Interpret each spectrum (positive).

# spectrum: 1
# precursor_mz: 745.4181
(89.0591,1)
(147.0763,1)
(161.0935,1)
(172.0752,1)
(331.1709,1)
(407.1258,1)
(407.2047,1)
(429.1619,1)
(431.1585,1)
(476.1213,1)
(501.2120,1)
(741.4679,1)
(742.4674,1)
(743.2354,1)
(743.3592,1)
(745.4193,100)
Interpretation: Best ion formula, uncertain: C32H66NaO17+. A better scan would help confirm this. RT = 180 s

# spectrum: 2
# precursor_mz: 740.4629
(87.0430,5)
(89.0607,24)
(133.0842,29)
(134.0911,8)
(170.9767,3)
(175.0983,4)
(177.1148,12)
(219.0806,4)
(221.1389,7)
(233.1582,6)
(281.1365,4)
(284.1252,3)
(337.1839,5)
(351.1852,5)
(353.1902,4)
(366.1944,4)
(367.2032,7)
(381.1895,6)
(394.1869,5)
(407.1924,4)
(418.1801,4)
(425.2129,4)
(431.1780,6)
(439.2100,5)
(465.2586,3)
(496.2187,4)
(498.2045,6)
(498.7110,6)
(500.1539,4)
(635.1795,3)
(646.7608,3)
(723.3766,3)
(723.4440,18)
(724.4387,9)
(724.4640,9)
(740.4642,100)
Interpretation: Best ion formula, uncertain: C32H70NO17+. A better scan would help confirm this. RT = 180 s

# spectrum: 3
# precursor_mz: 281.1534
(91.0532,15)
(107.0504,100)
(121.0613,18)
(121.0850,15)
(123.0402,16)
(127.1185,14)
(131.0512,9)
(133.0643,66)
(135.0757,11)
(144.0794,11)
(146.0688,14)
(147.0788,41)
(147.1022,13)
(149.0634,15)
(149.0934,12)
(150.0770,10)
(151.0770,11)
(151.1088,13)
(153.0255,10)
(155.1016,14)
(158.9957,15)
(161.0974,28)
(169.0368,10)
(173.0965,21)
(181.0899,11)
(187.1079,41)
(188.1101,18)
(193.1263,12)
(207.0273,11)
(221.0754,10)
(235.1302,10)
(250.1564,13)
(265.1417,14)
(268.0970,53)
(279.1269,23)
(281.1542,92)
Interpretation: Small ions: 144.0794 C10H10N+, 121.0850 C5H13O3+, 91.0532 C7H7+. RT = 181 s

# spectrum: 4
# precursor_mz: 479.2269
(85.0310,11)
(107.0481,90) = C7H7O+
(108.0535,17)
(127.0400,13)
(133.0629,16)
(137.0561,20)
(145.0625,9)
(148.0773,7)
(161.0946,9) = C11H13O+
(163.0698,8)
(175.0736,10) = C11H11O2+
(175.1095,8)
(177.0973,6)
(181.0838,9)
(187.1109,41) = C13H15O+
(188.1136,8)
(195.1042,7)
(199.0728,16)
(203.0723,7)
(225.0912,8)
(251.1237,6)
(265.1432,7) = C15H21O4+
(281.1528,100) = C19H21O2+
(282.1571,22)
(283.1574,7)
(287.1296,12)
(297.0944,6) = C14H17O7+
(299.1629,11) = C19H23O3+
(300.1630,7)
(305.1537,18)
(317.1624,7)
(324.1743,8)
(325.1432,6)
(331.1564,16)
(356.1579,8)
(465.2112,7) = C24H33O9+ (loss of CH2)
Interpretation: Likely formula C25H34O9 ([M+H]+, ion C25H35O9+). A better scan would help confirm this. (p = 0.78). RT = 181 s.
Chance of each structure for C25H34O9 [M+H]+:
  OCC1OC(OC(CCc2ccc(O)cc2)CC(O)CCc2ccc(O)cc2)C(O)C(O)C1O (25%)
  OCC1OC(OC(CCCCc2ccc(O)c(O)c2)CCc2ccc(O)cc2)C(O)C(O)C1O (9%)
  OCC1OC(OC(CCc2ccc(O)cc2)C(O)CCCc2ccc(O)cc2)C(O)C(O)C1O (3%)
  not listed (63%)

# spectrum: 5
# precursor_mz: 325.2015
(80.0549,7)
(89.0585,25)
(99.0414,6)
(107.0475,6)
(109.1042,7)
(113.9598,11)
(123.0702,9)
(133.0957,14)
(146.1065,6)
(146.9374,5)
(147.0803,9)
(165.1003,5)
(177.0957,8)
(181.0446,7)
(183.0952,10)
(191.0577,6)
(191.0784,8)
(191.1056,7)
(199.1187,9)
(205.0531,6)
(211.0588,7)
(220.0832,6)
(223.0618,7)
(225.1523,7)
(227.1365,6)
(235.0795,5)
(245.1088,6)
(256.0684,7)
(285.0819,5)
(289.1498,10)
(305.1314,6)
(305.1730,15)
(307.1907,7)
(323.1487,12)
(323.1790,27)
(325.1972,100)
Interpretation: Mass differences fit H2O to 307.1907. RT = 182 s

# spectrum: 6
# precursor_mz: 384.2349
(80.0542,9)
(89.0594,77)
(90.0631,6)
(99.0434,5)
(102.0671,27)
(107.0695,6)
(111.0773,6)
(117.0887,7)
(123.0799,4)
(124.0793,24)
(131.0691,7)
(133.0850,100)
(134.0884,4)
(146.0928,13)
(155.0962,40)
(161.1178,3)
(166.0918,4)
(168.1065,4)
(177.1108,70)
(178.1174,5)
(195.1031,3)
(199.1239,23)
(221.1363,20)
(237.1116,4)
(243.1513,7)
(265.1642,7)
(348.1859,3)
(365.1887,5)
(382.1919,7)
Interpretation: Small ions: 107.0695 C4H11O3+, 89.0594 C4H9O2+. Commonly read as 89.0594 (polyethylene glycol unit), though other structures fit. RT = 183 s

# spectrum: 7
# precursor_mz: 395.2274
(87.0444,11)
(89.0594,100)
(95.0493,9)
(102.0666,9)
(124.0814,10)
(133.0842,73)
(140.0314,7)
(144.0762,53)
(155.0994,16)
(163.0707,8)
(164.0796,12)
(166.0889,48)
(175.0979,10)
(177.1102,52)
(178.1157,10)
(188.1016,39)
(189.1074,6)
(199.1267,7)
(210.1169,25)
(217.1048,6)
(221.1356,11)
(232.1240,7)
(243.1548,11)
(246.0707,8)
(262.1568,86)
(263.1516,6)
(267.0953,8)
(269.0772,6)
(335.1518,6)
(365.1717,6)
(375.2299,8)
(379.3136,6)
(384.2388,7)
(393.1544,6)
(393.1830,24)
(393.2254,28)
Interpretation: Small ions: 144.0762 C5H10N3O2+, 95.0493 C6H7O+, 89.0594 C4H9O2+, 87.0444 C4H7O2+. Commonly read as 89.0594 (polyethylene glycol unit), though other structures fit. RT = 183 s

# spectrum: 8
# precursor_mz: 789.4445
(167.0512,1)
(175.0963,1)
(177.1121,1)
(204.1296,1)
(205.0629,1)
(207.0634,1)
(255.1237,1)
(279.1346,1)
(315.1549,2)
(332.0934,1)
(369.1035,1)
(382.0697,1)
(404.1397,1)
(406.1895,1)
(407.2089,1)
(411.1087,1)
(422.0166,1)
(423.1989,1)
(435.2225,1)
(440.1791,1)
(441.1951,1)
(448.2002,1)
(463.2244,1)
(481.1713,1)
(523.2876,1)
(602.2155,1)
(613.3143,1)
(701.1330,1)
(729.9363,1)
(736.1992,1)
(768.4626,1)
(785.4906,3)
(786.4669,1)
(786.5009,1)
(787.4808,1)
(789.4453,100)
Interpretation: Best ion formula, uncertain: C34H70NaO18+. Another ion of the same compound would help confirm this. RT = 183 s

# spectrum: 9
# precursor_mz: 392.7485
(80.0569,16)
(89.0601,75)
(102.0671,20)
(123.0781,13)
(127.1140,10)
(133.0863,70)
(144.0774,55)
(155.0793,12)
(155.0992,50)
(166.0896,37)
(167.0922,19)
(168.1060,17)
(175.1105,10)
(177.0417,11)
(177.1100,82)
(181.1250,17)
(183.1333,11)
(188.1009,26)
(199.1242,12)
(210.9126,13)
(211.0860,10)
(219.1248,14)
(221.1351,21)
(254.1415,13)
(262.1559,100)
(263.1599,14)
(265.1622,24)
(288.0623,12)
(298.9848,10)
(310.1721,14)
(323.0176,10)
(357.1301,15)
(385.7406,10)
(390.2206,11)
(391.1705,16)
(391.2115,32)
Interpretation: Small ions: 167.0922 C7H11N4O+, 89.0601 C4H9O2+. Commonly read as 89.0601 (polyethylene glycol unit), though other structures fit. RT = 184 s

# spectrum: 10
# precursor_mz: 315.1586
(105.0694,4)
(107.0486,100) = C7H7O+
(108.0511,4)
(121.0639,9) = C8H9O+
(123.0806,5) = C8H11O+
(125.0608,3)
(133.0628,47)
(134.0708,5)
(149.0582,9) = C9H9O2+
(151.0379,4) = C8H7O3+
(162.1276,3)
(167.0715,4)
(171.1152,3)
(172.1216,3)
(177.0935,4)
(191.1047,9)
(199.0722,3)
(217.0833,4)
(221.0989,3)
(227.1027,3)
(237.0897,7) = C16H13O2+ (loss of C3H10O2)
(259.2004,3)
(277.2147,4)
(279.1473,4)
(297.1428,12)
Interpretation: Likely formula C19H22O4 ([M+H]+, ion C19H23O4+). A better scan would help confirm this. (p = 0.74). RT = 184 s.
Chance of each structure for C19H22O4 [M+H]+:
  Platyphyllonol, O=C(CCc1ccc(O)cc1)CC(O)CCc1ccc(O)cc1 (12%)
  not listed (88%)

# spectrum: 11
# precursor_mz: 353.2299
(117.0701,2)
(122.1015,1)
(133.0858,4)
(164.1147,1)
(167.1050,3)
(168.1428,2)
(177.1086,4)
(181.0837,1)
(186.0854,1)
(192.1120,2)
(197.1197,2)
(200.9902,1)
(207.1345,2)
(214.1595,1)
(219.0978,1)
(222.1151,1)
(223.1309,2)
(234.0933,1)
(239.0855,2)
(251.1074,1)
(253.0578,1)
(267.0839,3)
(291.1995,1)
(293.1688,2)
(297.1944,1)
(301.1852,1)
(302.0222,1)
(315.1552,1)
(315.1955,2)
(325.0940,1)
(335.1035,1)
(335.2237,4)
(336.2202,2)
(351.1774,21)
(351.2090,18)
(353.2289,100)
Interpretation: Small ions: 133.0858 C6H13O3+, 117.0701 C9H9+. Commonly read as 133.0858 (polyethylene glycol unit), though other structures fit. RT = 185 s

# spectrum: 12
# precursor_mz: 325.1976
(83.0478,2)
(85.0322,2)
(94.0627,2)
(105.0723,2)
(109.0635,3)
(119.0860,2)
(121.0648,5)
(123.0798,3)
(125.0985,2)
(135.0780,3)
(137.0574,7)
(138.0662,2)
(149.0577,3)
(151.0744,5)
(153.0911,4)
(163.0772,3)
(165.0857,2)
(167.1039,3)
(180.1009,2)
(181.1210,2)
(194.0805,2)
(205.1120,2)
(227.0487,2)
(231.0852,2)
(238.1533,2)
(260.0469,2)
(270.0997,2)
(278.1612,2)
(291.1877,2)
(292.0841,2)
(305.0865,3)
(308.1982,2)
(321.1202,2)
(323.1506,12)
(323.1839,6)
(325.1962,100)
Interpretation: Small ions: 123.0798 C8H11O+, 121.0648 C8H9O+. RT = 185 s

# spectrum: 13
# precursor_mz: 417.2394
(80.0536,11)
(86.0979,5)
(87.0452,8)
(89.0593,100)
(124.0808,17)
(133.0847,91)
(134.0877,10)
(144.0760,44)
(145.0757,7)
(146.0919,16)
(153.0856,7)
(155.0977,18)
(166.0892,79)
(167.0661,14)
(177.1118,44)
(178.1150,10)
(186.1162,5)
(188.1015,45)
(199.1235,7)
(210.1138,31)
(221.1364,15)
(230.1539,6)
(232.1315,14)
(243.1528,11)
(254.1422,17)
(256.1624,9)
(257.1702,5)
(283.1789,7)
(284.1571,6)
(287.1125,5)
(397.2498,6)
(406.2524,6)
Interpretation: Small ions: 146.0919 C5H12N3O2+, 145.0757 C9H9N2+, 144.0760 C5H10N3O2+, 89.0593 C4H9O2+. Commonly read as 89.0593 (polyethylene glycol unit), though other structures fit. RT = 186 s

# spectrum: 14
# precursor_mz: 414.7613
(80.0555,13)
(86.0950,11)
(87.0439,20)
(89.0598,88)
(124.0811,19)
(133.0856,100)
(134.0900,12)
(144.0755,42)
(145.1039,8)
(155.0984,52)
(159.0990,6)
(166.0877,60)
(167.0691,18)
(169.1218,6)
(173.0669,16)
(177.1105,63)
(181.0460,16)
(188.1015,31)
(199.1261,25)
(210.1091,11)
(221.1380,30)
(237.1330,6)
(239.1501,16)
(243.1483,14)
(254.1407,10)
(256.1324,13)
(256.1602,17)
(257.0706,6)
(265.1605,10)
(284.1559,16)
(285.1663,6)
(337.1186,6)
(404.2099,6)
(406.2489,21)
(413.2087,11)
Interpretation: Small ions: 169.1218 C10H17O2+, 144.0755 C5H10N3O2+, 133.0856 C6H13O3+, 89.0598 C4H9O2+, 87.0439 C4H7O2+. Commonly read as 133.0856 (polyethylene glycol unit), 89.0598 (polyethylene glycol unit), though other structures fit. RT = 186 s

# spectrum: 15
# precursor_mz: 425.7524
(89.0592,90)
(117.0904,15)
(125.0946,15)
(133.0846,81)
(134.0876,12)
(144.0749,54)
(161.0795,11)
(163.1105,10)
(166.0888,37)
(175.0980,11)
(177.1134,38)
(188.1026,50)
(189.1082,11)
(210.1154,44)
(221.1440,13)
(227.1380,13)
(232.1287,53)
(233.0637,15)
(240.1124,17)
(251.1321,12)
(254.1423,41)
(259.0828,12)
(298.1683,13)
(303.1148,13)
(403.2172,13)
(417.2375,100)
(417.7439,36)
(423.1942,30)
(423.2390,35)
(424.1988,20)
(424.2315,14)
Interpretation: Small ions: 117.0904 C6H13O2+, 89.0592 C4H9O2+. Commonly read as 89.0592 (polyethylene glycol unit), though other structures fit. RT = 186 s

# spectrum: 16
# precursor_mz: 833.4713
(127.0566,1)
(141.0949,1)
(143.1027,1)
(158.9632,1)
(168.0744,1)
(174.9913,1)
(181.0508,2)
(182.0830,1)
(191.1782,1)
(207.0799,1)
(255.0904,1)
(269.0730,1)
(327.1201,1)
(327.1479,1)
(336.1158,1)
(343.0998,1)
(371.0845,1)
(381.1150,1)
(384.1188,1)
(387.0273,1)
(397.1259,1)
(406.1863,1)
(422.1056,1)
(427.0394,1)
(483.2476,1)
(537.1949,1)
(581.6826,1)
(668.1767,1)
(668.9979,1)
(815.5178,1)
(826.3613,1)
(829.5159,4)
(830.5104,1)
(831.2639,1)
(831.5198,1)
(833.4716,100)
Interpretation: Best ion formula, uncertain: C36H74NaO19+. Another ion of the same compound would help confirm this. RT = 186 s
